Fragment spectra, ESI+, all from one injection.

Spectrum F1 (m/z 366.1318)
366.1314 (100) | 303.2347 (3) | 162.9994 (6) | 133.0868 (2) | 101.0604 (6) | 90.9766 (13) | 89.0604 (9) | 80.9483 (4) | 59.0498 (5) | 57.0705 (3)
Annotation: Not annotated. Retention time: 22 s.

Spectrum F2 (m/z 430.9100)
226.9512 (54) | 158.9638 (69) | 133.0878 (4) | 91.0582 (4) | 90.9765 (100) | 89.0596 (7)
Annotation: Reads as inorganic or metal-containing ion. Estimated probability 0.80. Retention time: 23 s.

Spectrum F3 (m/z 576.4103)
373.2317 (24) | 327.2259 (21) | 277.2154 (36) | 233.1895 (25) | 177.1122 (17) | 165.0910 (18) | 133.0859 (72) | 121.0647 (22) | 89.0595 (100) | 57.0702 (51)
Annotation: Tentatively Anapoe-X-114, CC(C)(C)CC(C)(C)c1ccc(OCCOCCOCCOCCOCCOCCOCCOCCO)cc1 (C30H54O9, [M+NH4]+). Estimated probability 0.52. Retention time: 24 s.
Candidates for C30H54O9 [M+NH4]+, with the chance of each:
- Anapoe-X-114, CC(C)(C)CC(C)(C)c1ccc(OCCOCCOCCOCCOCCOCCOCCOCCO)cc1: 0.52
- CCCCCCCCc1ccc(OCCOCCOCCOCCOCCOCCOCCOCCO)cc1: 0.11
- something else: 0.37
Fragment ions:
- m/z 57.0702 C4H9+
- m/z 89.0595 C4H9O2+
- m/z 121.0647 C8H9O+
- m/z 133.0859 C6H13O3+
- m/z 165.0910 C10H13O2+
- m/z 177.1122 C8H17O4+
- m/z 233.1895 C16H25O+
- m/z 277.2154 C18H29O2+

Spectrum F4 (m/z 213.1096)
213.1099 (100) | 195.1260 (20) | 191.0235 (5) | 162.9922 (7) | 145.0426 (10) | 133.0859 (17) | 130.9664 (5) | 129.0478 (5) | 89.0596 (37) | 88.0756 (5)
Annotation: No annotation. Retention time: 21 s.

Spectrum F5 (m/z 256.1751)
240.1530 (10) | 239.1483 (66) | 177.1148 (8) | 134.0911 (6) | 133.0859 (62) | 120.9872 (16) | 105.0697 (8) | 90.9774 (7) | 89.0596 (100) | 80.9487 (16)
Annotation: [M+NH4]+ of C10H22O6, probably pentaethylene glycol, OCCOCCOCCOCCOCCO. Class: Organooxygen compounds. Estimated probability 0.87. Retention time: 22 s.
Candidates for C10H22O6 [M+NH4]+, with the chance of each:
- pentaethylene glycol, OCCOCCOCCOCCOCCO: 0.87
- something else: 0.13
Fragment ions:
- m/z 89.0596 C4H9O2+ from *CCOCCO
- m/z 105.0697 C8H9+
- m/z 133.0859 C6H13O3+ from *CCOCCOCCO
- m/z 239.1483 C10H23O6+ loss of NH3

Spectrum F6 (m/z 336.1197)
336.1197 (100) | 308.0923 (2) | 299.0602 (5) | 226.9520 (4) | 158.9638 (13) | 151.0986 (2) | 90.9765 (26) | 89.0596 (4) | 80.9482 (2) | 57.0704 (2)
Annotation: Ion formula C18H19NNaO4+; adduct and structure open. Another ion of the same compound would help confirm this. Retention time: 22 s.

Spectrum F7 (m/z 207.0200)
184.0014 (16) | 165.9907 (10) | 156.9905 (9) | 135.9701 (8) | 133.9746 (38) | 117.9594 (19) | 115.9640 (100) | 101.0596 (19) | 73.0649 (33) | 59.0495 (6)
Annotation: Reads as inorganic or metal-containing ion. Estimated probability 0.80. Retention time: 20 s.

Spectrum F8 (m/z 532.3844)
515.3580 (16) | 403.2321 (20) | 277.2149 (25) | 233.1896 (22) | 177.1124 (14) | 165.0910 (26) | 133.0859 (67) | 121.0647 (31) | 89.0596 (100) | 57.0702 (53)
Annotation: [M+NH4]+ of C28H50O8; a weak lead is CC(C)(C)CC(C)(C)c1ccc(OCCOCCOCCOCCOCCOCCOCCO)cc1 or something close to it. Class: Benzene and substituted derivatives. Estimated probability 0.53. Retention time: 24 s.
Candidates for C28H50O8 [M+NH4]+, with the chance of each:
- CC(C)(C)CC(C)(C)c1ccc(OCCOCCOCCOCCOCCOCCOCCO)cc1: 0.45
- something else: 0.55
Fragment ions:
- m/z 57.0702 C4H9+
- m/z 121.0647 C8H9O+
- m/z 165.0910 C10H13O2+
- m/z 233.1896 C16H25O+
- m/z 277.2149 C18H29O2+
- m/z 403.2321 C20H35O8+
- m/z 515.3580 C28H51O8+ loss of NH3

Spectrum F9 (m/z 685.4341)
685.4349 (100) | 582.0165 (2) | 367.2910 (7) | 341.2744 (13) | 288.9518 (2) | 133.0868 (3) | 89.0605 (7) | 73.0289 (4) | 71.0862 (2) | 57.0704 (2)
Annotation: Ion formula C42H63NaO4P+; adduct and structure open. Another ion of the same compound would help confirm this. Retention time: 23 s.

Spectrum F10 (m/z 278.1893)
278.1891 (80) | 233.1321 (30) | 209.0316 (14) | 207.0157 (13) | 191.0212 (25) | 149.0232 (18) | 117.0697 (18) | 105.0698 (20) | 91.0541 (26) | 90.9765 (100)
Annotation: Ion formula C20H24N+; adduct and structure open. This scan alone may not settle the call. Much of the strong signal is not assigned to this ion. Retention time: 21 s.

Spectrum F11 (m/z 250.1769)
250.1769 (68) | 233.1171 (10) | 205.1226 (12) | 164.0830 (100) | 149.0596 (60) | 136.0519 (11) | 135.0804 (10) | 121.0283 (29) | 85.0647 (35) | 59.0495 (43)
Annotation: Tentative composition C15H24NO2+. Estimated probability 0.72. Retention time: 22 s.
Fragment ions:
- m/z 59.0495 C3H7O+
- m/z 85.0647 C5H9O+
- m/z 121.0283 C7H5O2+
- m/z 135.0804 C9H11O+
- m/z 149.0596 C9H9O2+
- m/z 205.1226 C13H17O2+ loss of C2H7N

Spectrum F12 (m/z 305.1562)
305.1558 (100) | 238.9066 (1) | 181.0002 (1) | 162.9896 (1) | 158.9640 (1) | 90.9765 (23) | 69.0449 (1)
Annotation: Ion formula C12H26NaO7+; adduct and structure open. Another ion of the same compound would help confirm this. Retention time: 20 s.

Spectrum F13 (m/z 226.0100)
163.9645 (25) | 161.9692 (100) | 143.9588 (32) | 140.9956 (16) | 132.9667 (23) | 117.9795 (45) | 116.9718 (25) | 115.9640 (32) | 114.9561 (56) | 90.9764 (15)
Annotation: Reads as inorganic or metal-containing ion. Estimated probability 0.80. Retention time: 20 s.

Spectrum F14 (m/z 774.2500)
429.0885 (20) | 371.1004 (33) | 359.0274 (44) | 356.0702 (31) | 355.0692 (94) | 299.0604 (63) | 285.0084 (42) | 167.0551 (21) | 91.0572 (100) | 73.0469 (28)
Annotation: Reads as siloxane background ion. Estimated probability 0.95. Retention time: 24 s.

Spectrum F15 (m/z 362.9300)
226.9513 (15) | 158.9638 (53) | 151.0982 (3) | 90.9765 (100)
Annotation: Likely salt cluster ion: C2H9O10SNa6+. Estimated probability 0.97. Retention time: 23 s.

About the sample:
Instrument: Q Exactive
Preparation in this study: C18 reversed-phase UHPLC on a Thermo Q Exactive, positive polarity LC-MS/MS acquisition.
Method: C18 RP-UHPLC, positive mode, Q Exactive
Run type: pooled QC
Study: ONR HumanStudy
MassIVE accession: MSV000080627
